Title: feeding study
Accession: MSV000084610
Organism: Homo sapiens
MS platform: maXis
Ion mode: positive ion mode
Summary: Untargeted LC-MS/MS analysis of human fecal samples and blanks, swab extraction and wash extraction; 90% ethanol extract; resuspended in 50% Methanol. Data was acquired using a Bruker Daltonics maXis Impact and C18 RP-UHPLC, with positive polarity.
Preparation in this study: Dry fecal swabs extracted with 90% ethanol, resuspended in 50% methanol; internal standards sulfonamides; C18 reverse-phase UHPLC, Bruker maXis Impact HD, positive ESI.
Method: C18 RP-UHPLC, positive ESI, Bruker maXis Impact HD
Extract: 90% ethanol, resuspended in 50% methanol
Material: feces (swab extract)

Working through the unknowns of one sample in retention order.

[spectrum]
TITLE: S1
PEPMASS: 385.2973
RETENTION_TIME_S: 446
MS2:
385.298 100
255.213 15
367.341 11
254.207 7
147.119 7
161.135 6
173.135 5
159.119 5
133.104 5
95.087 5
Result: Not annotated.

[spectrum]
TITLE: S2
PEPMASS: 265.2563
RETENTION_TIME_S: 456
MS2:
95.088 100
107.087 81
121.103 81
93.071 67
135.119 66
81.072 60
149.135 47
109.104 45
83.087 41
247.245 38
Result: Precursor loses H2O to 247.245. Low-mass fragments fit 107.087 C8H11+, 93.071 C7H9+, 83.087 C6H11+, 81.072 C6H9+.

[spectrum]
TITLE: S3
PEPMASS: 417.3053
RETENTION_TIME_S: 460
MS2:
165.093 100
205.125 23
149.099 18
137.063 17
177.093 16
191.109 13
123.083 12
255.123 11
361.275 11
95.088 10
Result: Unknown.

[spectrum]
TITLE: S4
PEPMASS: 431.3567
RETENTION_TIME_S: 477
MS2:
151.077 100 <C9H11O2+>
97.067 31 <C6H9O+>
123.084 27
165.092 27 <C10H13O2+>
121.105 20
177.093 19 <C11H13O2+>
137.061 18
123.044 17 <C7H7O2+>
181.087 15 <C10H13O3+>
100.076 15
Result: Ion formula probably C28H47O3+. A better scan would help confirm this.

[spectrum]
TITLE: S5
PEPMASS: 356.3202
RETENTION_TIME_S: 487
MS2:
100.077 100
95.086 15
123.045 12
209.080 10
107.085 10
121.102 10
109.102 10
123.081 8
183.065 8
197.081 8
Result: Low-mass fragments fit 121.102 C9H13+, 109.102 C8H13+, 100.077 C5H10NO+.

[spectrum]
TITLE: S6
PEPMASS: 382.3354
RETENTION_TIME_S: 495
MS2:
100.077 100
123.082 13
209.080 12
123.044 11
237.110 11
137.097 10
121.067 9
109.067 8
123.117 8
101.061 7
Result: Low-mass fragments fit 123.117 C9H15+, 100.077 C5H10NO+. Ranked ion formulas (unconfirmed): C23H44NO3+ 0.35.

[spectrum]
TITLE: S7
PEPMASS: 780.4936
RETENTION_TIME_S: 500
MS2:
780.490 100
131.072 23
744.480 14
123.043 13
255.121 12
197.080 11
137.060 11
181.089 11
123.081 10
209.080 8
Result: Not annotated.

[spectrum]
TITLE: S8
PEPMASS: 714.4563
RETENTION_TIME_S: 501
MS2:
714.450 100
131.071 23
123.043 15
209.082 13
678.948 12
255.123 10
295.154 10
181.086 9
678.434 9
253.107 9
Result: Precursor loses 2 H2O to 678.434.

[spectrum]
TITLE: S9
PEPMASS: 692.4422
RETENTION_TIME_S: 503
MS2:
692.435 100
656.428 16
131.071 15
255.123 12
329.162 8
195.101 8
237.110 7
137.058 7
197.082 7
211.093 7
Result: No confident match or formula.

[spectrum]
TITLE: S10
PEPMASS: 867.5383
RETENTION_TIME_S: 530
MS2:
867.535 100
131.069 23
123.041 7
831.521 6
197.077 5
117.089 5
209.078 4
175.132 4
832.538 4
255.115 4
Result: Precursor loses 2 H2O to 831.521.

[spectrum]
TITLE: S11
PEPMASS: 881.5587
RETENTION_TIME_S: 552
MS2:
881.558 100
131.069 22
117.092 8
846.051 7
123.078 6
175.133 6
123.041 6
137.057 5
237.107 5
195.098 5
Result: Not annotated.

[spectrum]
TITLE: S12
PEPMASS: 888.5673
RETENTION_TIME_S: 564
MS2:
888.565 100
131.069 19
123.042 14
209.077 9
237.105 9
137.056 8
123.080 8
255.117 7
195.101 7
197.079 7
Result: Unknown.

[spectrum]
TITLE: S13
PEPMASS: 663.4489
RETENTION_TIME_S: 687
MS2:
495.264 100 <C30H40O4P+ (loss of C12H24)>
551.327 60 <C34H48O4P+ (loss of C8H16)>
607.389 38 <C38H56O4P+ (loss of C4H8)>
496.267 36
552.330 29
439.202 24 <C26H32O4P+>
608.390 20
663.451 15 <precursor>
123.079 15
329.157 12
Result: Likely Tris(2,4-di-tert-butylphenyl)phosphate, CC(C)(C)c1ccc(OP(=O)(Oc2ccc(C(C)(C)C)cc2C(C)(C)C)Oc2ccc(C(C)(C)C)cc2C(C)(C)C)c(C(C)(C)C)c1 (C42H63O4P, [M+H]+). Class: Organic phosphoric acids and derivatives.
Ranked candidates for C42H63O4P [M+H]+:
  Tris(2,4-di-tert-butylphenyl)phosphate, CC(C)(C)c1ccc(OP(=O)(Oc2ccc(C(C)(C)C)cc2C(C)(C)C)Oc2ccc(C(C)(C)C)cc2C(C)(C)C)c(C(C)(C)C)c1 (80%)
  something else (20%)

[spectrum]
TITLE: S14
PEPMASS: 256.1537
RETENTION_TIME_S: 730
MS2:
137.096 100 <C9H13O+ (loss of C4H9NO3)>
123.079 21
109.100 18
179.106 18 <C11H15O2+ (loss of C2H7NO2)>
95.087 16 <C7H11+ (loss of C6H11NO4)>
97.064 14 <C6H9O+ (loss of C7H13NO3)>
139.073 11
111.080 9 <C7H11O+ (loss of C6H11NO3)>
98.059 8
159.114 8
Result: The ion is C13H22NO4+. A better scan would help confirm this.
